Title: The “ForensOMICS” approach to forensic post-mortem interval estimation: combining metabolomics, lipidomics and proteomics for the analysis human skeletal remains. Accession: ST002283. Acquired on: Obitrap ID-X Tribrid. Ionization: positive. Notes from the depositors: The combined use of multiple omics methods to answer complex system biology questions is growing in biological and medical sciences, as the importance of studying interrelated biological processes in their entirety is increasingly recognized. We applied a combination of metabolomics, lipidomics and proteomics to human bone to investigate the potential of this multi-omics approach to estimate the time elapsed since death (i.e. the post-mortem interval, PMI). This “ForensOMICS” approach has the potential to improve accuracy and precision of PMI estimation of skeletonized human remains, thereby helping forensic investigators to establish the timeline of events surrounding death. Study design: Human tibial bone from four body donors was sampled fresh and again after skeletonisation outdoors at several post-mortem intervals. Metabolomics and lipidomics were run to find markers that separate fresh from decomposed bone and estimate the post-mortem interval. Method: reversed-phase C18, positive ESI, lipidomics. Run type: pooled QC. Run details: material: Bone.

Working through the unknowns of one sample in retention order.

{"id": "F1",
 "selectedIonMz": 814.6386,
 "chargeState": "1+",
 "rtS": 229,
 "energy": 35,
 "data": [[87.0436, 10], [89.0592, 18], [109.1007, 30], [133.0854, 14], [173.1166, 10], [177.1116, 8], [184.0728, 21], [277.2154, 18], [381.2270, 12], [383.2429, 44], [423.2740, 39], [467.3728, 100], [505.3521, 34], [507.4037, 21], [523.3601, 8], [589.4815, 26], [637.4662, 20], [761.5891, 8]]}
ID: By mass alone: 173.1166 C9H17O3+, 133.0854 C6H13O3+, 109.1007 C8H13+, 89.0592 C4H9O2+, 87.0436 C4H7O2+. Formula: undetermined. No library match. The spectrum may be mixed.

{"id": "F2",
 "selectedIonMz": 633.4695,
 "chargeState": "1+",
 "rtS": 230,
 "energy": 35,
 "data": [[131.0854, 8, "C10H11+"], [181.0833, 33, "C8H14NaO3+"], [207.0988, 25, "C10H16NaO3+"], [207.1355, 52, "C11H20NaO2+"], [208.1046, 9], [208.1387, 29], [237.1095, 100, "C11H18NaO4+"], [238.1131, 34], [251.1251, 20, "C12H20NaO4+"], [277.2152, 19, "C18H29O2+"], [295.2256, 16, "C18H31O3+"], [319.2244, 8], [335.2193, 41], [336.2231, 45], [337.2338, 8, "C18H34NaO4+"], [338.2388, 8], [351.2149, 30, "C20H31O5+"], [352.2179, 22]]}
ID: Best ion formula, uncertain: C36H66NaO7+.
Possible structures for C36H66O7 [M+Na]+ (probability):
  CCCCCC=CCC(O)C(O)CCCCCCCC(=O)OOC(=O)CCCCCCCC=CCC(O)CCCCCC (in silico), p=0.11
  CCCCCCC(O)CC=CCCCCCCCC(=O)OOOC(=O)CCCCCCCC=CCC(O)CCCCCC, p=0.10
  other, p=0.79

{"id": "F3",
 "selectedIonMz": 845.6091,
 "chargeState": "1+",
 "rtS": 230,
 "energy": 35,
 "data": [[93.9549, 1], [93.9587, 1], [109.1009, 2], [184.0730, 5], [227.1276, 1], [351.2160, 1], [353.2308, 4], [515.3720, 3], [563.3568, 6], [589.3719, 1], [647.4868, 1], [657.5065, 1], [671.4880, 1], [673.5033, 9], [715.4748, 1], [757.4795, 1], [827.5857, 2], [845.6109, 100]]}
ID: By mass alone: 109.1009 C8H13+. Formula: undetermined. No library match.

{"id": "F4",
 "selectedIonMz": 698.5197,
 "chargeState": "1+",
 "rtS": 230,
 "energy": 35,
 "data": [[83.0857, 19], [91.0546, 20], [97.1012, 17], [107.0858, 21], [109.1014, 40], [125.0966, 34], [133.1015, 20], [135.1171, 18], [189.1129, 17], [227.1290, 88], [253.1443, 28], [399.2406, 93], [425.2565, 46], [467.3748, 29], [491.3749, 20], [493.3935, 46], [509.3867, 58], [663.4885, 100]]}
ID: Best ion formula, uncertain: C39H72NO9+.

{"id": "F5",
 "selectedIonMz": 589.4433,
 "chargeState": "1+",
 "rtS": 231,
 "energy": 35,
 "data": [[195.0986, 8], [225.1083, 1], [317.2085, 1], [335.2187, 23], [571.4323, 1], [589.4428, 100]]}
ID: Formula candidates: C34H62NaO6+ 0.44. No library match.

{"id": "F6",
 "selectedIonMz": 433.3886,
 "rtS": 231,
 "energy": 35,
 "data": [[71.0853, 100, "C5H11+"], [85.1009, 60, "C6H13+"], [133.0855, 23], [144.9670, 16], [150.1178, 16], [223.1391, 18], [328.2687, 20], [368.8441, 27], [386.8529, 22]]}
ID: Best ion formula, uncertain: C25H53O5+. A better scan would help confirm this.
Possible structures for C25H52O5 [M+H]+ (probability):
  2-[2-[2-(2-heptadecoxyethoxy)ethoxy]ethoxy]ethanol, CCCCCCCCCCCCCCCCCOCCOCCOCCOCCO, p=0.11
  1-[2-[2-[2-(2-pentoxyethoxy)ethoxy]ethoxy]ethoxy]dodecane, CCCCCCCCCCCCOCCOCCOCCOCCOCCCCC, p=0.04
  other, p=0.85

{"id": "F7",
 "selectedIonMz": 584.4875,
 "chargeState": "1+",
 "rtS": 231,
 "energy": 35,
 "data": [[81.0697, 20, "C6H9+"], [83.0853, 11, "C6H11+"], [89.0595, 24], [93.0697, 13, "C7H9+"], [95.0853, 17, "C7H11+"], [107.0853, 11, "C8H11+"], [109.1009, 36, "C8H13+"], [121.1009, 17, "C9H13+"], [133.0856, 19], [135.1166, 11, "C10H15+"], [137.0959, 11, "C9H13O+"], [155.1063, 44, "C9H15O2+"], [173.1169, 82, "C9H17O3+"], [195.1376, 13, "C12H19O2+"], [237.2209, 16, "C16H29O+"], [277.2155, 100, "C18H29O2+"], [295.2261, 73, "C18H31O3+"], [371.2274, 17]]}
ID: Best ion formula, uncertain: C34H66NO6+.

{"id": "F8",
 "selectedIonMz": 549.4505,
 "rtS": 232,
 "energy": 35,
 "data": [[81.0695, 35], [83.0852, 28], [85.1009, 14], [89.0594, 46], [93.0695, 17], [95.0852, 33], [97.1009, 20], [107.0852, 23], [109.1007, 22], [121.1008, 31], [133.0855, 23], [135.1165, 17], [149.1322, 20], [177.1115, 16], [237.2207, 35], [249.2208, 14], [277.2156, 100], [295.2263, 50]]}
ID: By mass alone: 149.1322 C11H17+, 135.1165 C10H15+, 133.0855 C6H13O3+, 121.1008 C9H13+, 109.1007 C8H13+, 107.0852 C8H11+, 97.1009 C7H13+, 95.0852 C7H11+, 93.0695 C7H9+, 89.0594 C4H9O2+, 85.1009 C6H13+, 83.0852 C6H11+, 81.0695 C6H9+. Formula: undetermined. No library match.

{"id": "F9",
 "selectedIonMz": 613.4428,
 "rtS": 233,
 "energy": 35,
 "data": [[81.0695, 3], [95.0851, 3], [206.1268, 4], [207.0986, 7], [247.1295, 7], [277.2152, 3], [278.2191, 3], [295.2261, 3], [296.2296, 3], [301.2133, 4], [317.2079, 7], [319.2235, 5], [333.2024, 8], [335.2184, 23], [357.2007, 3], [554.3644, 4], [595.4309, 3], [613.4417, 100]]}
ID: Precursor loses H2O to 595.4309. By mass alone: 95.0851 C7H11+, 81.0695 C6H9+. Formula: undetermined. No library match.

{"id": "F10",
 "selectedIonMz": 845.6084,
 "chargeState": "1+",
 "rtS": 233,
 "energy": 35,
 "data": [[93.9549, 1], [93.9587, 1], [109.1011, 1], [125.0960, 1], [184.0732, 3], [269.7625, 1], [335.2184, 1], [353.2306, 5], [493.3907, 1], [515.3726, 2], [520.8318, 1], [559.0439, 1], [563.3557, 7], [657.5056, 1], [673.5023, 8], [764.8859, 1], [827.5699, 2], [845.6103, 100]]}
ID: By mass alone: 125.0960 C8H13O+, 109.1011 C8H13+. Formula: undetermined. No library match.

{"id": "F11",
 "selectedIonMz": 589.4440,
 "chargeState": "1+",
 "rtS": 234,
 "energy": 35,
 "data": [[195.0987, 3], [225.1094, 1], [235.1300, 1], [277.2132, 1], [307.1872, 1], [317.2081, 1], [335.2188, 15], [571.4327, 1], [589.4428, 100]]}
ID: Formula candidates: C34H62NaO6+ 0.25. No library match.

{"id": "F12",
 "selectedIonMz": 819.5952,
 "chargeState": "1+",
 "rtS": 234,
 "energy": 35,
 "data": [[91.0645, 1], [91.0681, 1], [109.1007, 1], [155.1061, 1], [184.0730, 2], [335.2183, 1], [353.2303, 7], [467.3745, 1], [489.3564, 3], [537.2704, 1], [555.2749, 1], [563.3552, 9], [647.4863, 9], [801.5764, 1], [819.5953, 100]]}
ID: By mass alone: 155.1061 C9H15O2+, 109.1007 C8H13+. Formula: undetermined. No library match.

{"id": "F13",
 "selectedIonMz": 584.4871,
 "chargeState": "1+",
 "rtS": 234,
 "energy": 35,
 "data": [[81.0698, 19, "C6H9+"], [89.0596, 28], [93.0697, 13, "C7H9+"], [95.0854, 19, "C7H11+"], [109.1010, 31, "C8H13+"], [121.1011, 14, "C9H13+"], [133.0857, 25], [135.1166, 12, "C10H15+"], [149.1324, 17, "C11H17+"], [155.1065, 19, "C9H15O2+"], [173.1170, 35, "C9H17O3+"], [195.1377, 27, "C12H19O2+"], [213.1483, 16, "C12H21O3+"], [237.2210, 14, "C16H29O+"], [241.2161, 12, "C15H29O2+"], [277.2157, 100, "C18H29O2+"], [295.2263, 89, "C18H31O3+"], [371.2274, 24]]}
ID: Best ion formula, uncertain: C34H66NO6+.

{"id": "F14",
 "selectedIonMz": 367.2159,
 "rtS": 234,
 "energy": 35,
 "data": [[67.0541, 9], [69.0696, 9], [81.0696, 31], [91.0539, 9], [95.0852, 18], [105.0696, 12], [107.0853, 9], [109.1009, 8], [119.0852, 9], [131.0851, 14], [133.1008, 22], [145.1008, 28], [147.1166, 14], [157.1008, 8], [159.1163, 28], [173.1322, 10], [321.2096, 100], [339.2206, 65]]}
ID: Precursor loses CO to 339.2206, CH2O2 to 321.2096. Formula candidates: C18H31N4O2S+ 0.72; C19H37Cl2O2+ 0.11. The first would be C18H30N4O2S as [M+H]+. Under C18H31N4O2S+: fragments: 339.2206 C17H31N4OS+, 321.2096 C17H29N4S+, 173.1322 C13H17+, 159.1163 C12H15+, 157.1008 C12H13+, 147.1166 C11H15+, 145.1008 C11H13+, 133.1008 C10H13+, 131.0851 C10H11+, 119.0852 C9H11+, 109.1009 C8H13+, 107.0853 C8H11+, 105.0696 C8H9+, 95.0852 C7H11+, 91.0539 C7H7+, 81.0696 C6H9+, 69.0696 C5H9+, 67.0541 C5H7+. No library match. The spectrum may be mixed.

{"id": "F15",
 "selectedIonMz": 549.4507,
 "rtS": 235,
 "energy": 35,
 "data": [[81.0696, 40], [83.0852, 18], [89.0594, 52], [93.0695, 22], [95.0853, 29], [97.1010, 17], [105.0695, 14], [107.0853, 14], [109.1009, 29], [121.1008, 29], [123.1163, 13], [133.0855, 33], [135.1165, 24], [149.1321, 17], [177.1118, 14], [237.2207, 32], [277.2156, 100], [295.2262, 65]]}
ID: By mass alone: 149.1321 C11H17+, 135.1165 C10H15+, 133.0855 C6H13O3+, 123.1163 C9H15+, 121.1008 C9H13+, 109.1009 C8H13+, 107.0853 C8H11+, 105.0695 C8H9+, 97.1010 C7H13+, 95.0853 C7H11+, 93.0695 C7H9+, 89.0594 C4H9O2+, 83.0852 C6H11+, 81.0696 C6H9+. Formula: undetermined. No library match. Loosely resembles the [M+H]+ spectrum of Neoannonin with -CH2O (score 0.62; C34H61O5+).

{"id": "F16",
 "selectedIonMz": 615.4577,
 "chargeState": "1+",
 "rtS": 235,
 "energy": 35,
 "data": [[139.9273, 6], [214.0303, 5], [215.9032, 5], [230.0234, 6], [262.7678, 6], [317.2070, 8, "C18H30NaO3+"], [335.2185, 100, "C18H32NaO4+"], [335.2406, 6, "C17H35O6+"], [336.2220, 26], [337.2316, 24], [406.3882, 6], [442.4253, 5], [478.0153, 6], [491.2068, 6], [499.0895, 6], [511.1414, 5], [591.3770, 6], [599.4607, 15]]}
ID: Best ion formula, uncertain: C36H64NaO6+.

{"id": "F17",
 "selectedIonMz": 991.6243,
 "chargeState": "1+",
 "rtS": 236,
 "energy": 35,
 "data": [[120.0803, 28, "C8H10N+"], [136.0752, 56, "C8H10NO+"], [159.0912, 100, "C10H11N2+"], [283.1436, 33, "C17H19N2O2+"], [311.1382, 25, "C18H19N2O3+"], [433.3572, 53, "C30H45N2+"], [451.3682, 83, "C30H47N2O+"], [469.3786, 50, "C30H49N2O2+"], [479.3626, 94, "C31H47N2O2+"], [497.3735, 51, "C31H49N2O3+"], [513.2699, 30, "C27H37N4O6+"], [540.4150, 21], [642.4255, 94, "C40H56N3O4+"], [660.4360, 45, "C40H58N3O5+"], [789.4943, 26, "C49H65N4O5+"], [807.5045, 39, "C49H67N4O6+"], [920.5880, 31, "C55H78N5O7+ loss of C3H5NO"], [963.6296, 85, "C57H83N6O7+ loss of CO"]]}
ID: Best ion formula, uncertain: C58H83N6O8+.

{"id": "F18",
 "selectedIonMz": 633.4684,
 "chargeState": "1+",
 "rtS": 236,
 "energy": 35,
 "data": [[81.0696, 4], [89.9851, 4], [107.9729, 3], [151.0726, 7, "C7H12NaO2+"], [207.0987, 22, "C10H16NaO3+"], [207.1356, 6, "C11H20NaO2+"], [223.0930, 4, "C10H16NaO4+"], [237.1095, 100, "C11H18NaO4+"], [238.1129, 37], [295.2281, 4], [335.2191, 17, "C18H32NaO4+"], [336.2233, 18], [337.2326, 9, "C18H34NaO4+"], [351.2147, 21, "C20H31O5+"], [352.2179, 26], [431.1339, 4], [449.0265, 4], [616.4664, 6]]}
ID: Best ion formula, uncertain: C36H66NaO7+.
Possible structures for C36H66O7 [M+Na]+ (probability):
  CCCCCC=CCC(O)C(O)CCCCCCCC(=O)OOC(=O)CCCCCCCC=CCC(O)CCCCCC (in silico), p=0.11
  CCCCCCC(O)CC=CCCCCCCCC(=O)OOOC(=O)CCCCCCCC=CCC(O)CCCCCC, p=0.10
  other, p=0.79

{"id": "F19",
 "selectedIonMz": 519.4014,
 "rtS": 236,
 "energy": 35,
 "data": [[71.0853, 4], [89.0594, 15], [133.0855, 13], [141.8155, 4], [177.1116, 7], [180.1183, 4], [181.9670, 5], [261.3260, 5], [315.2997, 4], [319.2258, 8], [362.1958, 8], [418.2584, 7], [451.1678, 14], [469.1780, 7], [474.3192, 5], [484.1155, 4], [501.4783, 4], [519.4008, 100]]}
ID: By mass alone: 133.0855 C6H13O3+, 89.0594 C4H9O2+, 71.0853 C5H11+. Formula: undetermined. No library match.

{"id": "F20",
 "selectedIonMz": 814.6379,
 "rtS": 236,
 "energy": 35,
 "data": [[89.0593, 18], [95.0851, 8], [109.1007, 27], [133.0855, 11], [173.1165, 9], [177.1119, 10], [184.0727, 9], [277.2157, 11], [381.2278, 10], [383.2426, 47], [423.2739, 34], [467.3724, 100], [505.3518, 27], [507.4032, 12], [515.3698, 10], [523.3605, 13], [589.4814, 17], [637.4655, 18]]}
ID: By mass alone: 173.1165 C9H17O3+, 133.0855 C6H13O3+, 109.1007 C8H13+, 95.0851 C7H11+, 89.0593 C4H9O2+. Formula: undetermined. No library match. The spectrum may be mixed.

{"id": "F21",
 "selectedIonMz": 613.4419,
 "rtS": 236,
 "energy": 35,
 "data": [[81.0696, 8, "C6H9+"], [93.0694, 9, "C7H9+"], [95.0852, 14, "C7H11+"], [109.1009, 10, "C8H13+"], [121.1008, 10, "C9H13+"], [155.1062, 6, "C9H15O2+"], [207.0984, 17, "C10H16NaO3+"], [265.2517, 9, "C18H33O+"], [277.2154, 37, "C18H29O2+"], [278.2191, 47], [295.2262, 33, "C18H31O3+"], [296.2297, 26], [335.2188, 21, "C18H32NaO4+"], [339.1895, 9], [357.2004, 8], [383.3303, 10, "C27H43O+"], [560.4751, 8], [613.4415, 100, "C36H62NaO6+ precursor"]]}
ID: Best ion formula, uncertain: C36H62NaO6+. A better scan would help confirm this.

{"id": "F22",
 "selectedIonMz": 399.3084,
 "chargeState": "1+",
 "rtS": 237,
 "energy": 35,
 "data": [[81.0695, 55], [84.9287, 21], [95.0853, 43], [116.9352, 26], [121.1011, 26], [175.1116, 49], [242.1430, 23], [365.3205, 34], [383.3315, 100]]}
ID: Precursor loses H2S to 365.3205. By mass alone: 121.1011 C9H13+, 95.0853 C7H11+, 81.0695 C6H9+. Formula: undetermined. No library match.

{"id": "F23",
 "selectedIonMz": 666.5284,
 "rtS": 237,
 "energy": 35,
 "data": [[81.0697, 36, "C6H9+"], [83.0854, 17, "C6H11+"], [86.0961, 23], [89.0594, 29], [95.0851, 25, "C7H11+"], [107.0852, 13, "C8H11+"], [109.1007, 28, "C8H13+"], [133.0854, 13], [217.1544, 14], [275.1994, 16, "C18H27O2+"], [277.2156, 23, "C18H29O2+"], [337.2732, 45, "C21H37O3+"], [339.2877, 16, "C21H39O3+"], [450.3759, 17, "C24H52NO6+"], [491.3729, 100, "C30H51O5+"], [531.4039, 47], [613.4826, 34, "C39H65O5+ loss of 2 H2O + NH3"], [631.4920, 28, "C39H67O6+ loss of H2O + NH3"]]}
ID: Best ion formula, uncertain: C39H72NO7+.

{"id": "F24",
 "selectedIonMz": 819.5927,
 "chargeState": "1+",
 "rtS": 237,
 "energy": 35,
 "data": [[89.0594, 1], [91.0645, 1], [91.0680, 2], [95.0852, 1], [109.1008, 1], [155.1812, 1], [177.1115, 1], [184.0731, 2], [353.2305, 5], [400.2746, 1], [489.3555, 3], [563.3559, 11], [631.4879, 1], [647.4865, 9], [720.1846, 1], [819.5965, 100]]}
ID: By mass alone: 109.1008 C8H13+, 95.0852 C7H11+. Formula: undetermined. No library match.

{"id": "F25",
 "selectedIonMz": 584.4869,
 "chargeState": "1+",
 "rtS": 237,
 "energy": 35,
 "data": [[81.0696, 23, "C6H9+"], [89.0594, 39], [95.0851, 16, "C7H11+"], [103.0385, 14, "C4H7O3+"], [109.1007, 21, "C8H13+"], [121.1007, 17, "C9H13+"], [133.0855, 30], [135.1164, 16, "C10H15+"], [155.1061, 14, "C9H15O2+"], [173.1167, 14, "C9H17O3+"], [195.1374, 32, "C12H19O2+"], [213.1479, 15, "C12H21O3+"], [237.2207, 15, "C16H29O+"], [241.2154, 15, "C15H29O2+"], [249.1842, 19, "C16H25O2+"], [277.2155, 100, "C18H29O2+"], [295.2261, 90, "C18H31O3+"], [371.2275, 26]]}
ID: Best ion formula, uncertain: C34H66NO6+.
